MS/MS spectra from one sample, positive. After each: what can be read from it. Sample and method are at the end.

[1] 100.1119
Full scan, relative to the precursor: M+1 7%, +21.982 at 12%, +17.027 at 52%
100.1119 999 precursor
55.0543 237 C4H7+ loss of C2H7N
77.7621 90
94.2539 90
Assignment: Ion formula C6H14N+; adduct and structure open. A better scan would help confirm this. Estimated probability 0.98. Retention time: 491 s. CE 50.

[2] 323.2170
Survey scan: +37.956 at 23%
162.1124 999 C7H16NO3+
79.2729 148
316.8137 146
85.0600 137
Assignment: Ion formula probably C14H31N2O6+. Estimated probability 0.52. Retention time: 449 s. CE 50.

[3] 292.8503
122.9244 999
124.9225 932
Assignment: Reads as inorganic or metal-containing ion. Estimated probability 0.65. The spectrum may be mixed. Retention time: 457 s. CE 50.

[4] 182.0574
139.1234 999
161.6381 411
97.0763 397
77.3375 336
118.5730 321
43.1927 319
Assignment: Ion formula C7H13KNO2+; adduct and structure open. This ion alone may not settle the call. Some main peaks are unassigned, so the spectrum may be mixed. The spectrum may be mixed. Retention time: 495 s. CE 50.

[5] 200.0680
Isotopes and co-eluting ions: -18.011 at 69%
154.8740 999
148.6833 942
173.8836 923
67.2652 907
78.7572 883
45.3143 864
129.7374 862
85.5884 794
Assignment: Ion formula C7H15KNO3+; adduct and structure open. This ion alone may not settle the call. Some main peaks are unassigned, so the spectrum may be mixed. Retention time: 496 s. CE 50.

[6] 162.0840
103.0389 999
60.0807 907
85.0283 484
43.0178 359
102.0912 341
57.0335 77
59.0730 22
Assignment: Small ions: 102.0912 C5H12NO+. No confident formula. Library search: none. The spectrum may be mixed. Retention time: 449 s. CE 50.

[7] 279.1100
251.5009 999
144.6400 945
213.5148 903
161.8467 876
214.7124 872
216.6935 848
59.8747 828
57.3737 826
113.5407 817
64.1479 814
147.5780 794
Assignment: Ion formula C12H20KN2O3+; adduct and structure open. This ion alone may not settle the call. Some main peaks are unassigned, so the spectrum may be mixed. Retention time: 448 s. CE 50.

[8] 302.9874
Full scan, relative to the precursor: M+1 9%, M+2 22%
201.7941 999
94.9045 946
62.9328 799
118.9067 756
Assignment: Reads as inorganic or metal-containing ion. Estimated probability 0.65. Retention time: 454 s. CE 50.

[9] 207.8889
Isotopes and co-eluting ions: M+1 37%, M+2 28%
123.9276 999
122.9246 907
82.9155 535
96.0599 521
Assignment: Reads as inorganic or metal-containing ion. Estimated probability 0.65. Retention time: 464 s. CE 50.

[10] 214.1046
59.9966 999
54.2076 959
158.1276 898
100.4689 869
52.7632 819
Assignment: Ion formula C8H17NNaO4+; adduct and structure open. This ion alone may not settle the call. Some main peaks are unassigned, so the spectrum may be mixed. The spectrum may be mixed. Retention time: 481 s. CE 50.

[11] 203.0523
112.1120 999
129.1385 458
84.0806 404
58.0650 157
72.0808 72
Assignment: No confident formula. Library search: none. The spectrum may be mixed. Retention time: 490 s. CE 50.

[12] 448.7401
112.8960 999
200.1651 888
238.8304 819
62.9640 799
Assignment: Reads as inorganic or metal-containing ion. Estimated probability 0.65. Retention time: 460 s. CE 50.

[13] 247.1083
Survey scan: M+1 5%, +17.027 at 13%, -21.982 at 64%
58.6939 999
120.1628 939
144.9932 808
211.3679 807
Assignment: Ion formula C8H20N2NaO3S+; adduct and structure open. This ion alone may not settle the call. Some main peaks are unassigned, so the spectrum may be mixed. Retention time: 489 s. CE 50.

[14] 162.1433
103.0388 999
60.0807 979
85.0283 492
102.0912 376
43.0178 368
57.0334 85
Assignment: No confident formula. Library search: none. The spectrum may be mixed. Retention time: 450 s. CE 50.

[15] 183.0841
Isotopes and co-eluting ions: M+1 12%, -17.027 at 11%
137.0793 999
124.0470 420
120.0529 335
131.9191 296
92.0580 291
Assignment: Ion formula C9H12NO3+; adduct and structure open. What was isolated is the M+1 isotope of that ion. Retention time: 450 s. CE 50.

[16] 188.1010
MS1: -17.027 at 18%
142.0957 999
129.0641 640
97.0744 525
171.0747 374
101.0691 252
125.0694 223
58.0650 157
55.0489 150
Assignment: Neutral losses: NH3 to 171.0747, CH2O2 to 142.0957. Small ions: 58.0650 C3H8N+. No confident formula. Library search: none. Retention time: 448 s. CE 50.

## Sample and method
Sample origin: Homo sapiens (uninfected)
Mass spectrometer: Thermo Orbitrap Exploris 240
Run details: material: red blood cells; health: uninfected; time: 12 h; dose: 41 µM; chromatography: HILIC; Atlantis Premier BEH Z-HILIC (100 x 2.1mm, 1.7um)
Title: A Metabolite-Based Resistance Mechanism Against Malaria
